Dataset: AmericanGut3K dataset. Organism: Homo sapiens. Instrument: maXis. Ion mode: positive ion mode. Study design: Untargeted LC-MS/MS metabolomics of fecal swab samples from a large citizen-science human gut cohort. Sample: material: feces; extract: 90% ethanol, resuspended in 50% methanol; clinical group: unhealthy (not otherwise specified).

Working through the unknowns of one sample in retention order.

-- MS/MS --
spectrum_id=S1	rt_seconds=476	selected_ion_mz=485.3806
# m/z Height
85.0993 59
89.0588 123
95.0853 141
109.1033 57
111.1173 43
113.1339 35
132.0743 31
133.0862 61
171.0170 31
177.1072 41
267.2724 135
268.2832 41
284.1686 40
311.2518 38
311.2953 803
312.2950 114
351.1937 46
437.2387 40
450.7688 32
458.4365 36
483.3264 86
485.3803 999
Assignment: Tentative composition C28H53O6+. This scan alone may not settle the call.
Possible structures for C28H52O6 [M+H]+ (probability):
C=C(C)C(=O)OCCOCCOCCOC(=O)CCCCCCCCCCCCCCCCC, p=20%
none of these, p=80%
Assigned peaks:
m/z 95.0853 C7H11+
m/z 111.1173 C8H15+
m/z 311.2953 C20H39O2+
m/z 485.3803 C28H53O6+ (precursor)

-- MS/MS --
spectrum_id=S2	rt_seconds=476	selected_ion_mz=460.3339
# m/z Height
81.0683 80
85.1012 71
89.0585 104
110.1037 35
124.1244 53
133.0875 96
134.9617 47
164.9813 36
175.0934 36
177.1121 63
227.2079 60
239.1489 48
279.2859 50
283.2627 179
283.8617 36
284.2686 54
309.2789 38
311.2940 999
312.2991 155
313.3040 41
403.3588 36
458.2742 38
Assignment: Fragments with one fitting formula: 89.0585 C4H9O2+, 85.1012 C6H13+. Formula: undetermined. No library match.

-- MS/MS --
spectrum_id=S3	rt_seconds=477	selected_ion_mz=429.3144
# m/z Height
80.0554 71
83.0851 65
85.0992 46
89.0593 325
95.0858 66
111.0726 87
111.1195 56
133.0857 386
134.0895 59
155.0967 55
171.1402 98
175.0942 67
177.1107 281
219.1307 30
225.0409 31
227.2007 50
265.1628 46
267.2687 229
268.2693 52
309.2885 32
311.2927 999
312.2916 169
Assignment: Fragments with one fitting formula: 95.0858 C7H11+, 89.0593 C4H9O2+, 83.0851 C6H11+. Commonly read as 89.0593 (polyethylene glycol unit), though other structures fit. Formula: undetermined. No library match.

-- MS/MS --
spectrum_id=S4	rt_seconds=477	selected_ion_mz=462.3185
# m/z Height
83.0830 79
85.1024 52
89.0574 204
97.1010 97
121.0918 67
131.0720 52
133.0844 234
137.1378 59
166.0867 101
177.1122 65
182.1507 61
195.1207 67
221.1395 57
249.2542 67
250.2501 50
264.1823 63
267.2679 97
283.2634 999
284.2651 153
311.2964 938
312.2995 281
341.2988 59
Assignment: Tentative composition C27H44NO5+. This scan alone may not settle the call.

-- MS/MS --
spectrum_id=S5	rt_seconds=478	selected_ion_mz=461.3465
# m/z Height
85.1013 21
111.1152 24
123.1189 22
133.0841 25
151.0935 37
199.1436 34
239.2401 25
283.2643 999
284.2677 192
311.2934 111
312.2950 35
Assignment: Tentative formulas, best first: C25H49O7+ (38% of fragment height). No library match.

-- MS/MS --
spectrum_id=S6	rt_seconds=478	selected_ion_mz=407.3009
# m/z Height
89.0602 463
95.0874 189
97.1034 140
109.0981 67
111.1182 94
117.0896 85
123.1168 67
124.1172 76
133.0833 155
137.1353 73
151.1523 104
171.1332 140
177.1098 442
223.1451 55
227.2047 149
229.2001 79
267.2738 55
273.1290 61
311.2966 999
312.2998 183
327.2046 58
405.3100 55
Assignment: Tentative composition C21H43O7+. This scan alone may not settle the call.

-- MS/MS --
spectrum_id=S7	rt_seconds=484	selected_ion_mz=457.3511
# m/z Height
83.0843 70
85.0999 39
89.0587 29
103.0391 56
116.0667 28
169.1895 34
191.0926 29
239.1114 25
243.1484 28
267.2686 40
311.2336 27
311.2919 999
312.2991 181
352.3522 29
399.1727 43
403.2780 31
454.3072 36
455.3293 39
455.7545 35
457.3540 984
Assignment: Tentative composition C26H49O6+.
Possible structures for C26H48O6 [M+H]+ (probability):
6-(2-octadecanoyloxyethoxy)-6-oxohexanoic acid, CCCCCCCCCCCCCCCCCC(=O)OCCOC(=O)CCCCC(=O)O, p=46%
none of these, p=54%
Assigned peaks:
m/z 83.0843 C6H11+
m/z 103.0391 C4H7O3+
m/z 267.2686 C18H35O+
m/z 311.2919 C20H39O2+
m/z 457.3540 C26H49O6+ (precursor)

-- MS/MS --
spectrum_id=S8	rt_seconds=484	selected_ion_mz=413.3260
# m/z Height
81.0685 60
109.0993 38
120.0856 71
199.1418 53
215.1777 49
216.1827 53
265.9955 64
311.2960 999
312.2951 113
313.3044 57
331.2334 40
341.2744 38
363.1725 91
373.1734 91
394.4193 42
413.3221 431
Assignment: Tentative composition C24H45O5+. This ion alone may not settle the call.

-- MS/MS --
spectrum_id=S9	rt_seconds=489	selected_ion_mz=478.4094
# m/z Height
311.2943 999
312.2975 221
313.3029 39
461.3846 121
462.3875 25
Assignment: Ion formula C26H56NO6+; adduct and structure open. Some main peaks are unassigned, so the spectrum may be mixed.

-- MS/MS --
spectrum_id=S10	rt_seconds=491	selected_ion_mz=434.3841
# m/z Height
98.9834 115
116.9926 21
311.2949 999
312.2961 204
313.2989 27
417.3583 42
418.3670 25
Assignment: Ion formula C24H52NO5+; adduct and structure open. Some main peaks are unassigned, so the spectrum may be mixed.

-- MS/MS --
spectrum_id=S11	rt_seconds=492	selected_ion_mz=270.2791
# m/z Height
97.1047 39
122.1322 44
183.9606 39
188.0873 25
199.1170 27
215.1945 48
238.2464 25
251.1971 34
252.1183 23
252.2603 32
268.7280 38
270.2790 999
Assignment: Ion formula C17H36NO+; adduct and structure open. This scan alone may not settle the call.

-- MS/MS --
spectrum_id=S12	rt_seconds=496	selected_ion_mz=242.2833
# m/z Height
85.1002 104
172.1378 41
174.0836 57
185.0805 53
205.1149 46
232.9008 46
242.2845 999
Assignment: Ion formula C16H36N+; adduct and structure open.

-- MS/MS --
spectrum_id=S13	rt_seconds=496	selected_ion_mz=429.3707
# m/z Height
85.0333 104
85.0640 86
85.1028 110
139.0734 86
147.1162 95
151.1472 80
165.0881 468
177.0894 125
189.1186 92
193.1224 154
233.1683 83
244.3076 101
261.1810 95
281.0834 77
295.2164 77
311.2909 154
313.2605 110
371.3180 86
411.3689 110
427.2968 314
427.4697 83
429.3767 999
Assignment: Fragments with one fitting formula: 151.1472 C11H19+, 147.1162 C11H15+. Formula: undetermined. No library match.

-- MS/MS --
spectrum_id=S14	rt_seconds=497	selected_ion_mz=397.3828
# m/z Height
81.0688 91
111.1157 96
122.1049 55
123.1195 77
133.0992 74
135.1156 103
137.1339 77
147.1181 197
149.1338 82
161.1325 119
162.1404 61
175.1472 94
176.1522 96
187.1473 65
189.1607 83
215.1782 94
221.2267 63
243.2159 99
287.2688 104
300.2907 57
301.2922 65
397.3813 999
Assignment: Tentative composition C29H49+.

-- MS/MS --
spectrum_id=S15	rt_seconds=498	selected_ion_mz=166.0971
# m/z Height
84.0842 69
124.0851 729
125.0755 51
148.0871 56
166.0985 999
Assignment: Tentative composition C8H12N3O+. This scan alone may not settle the call.
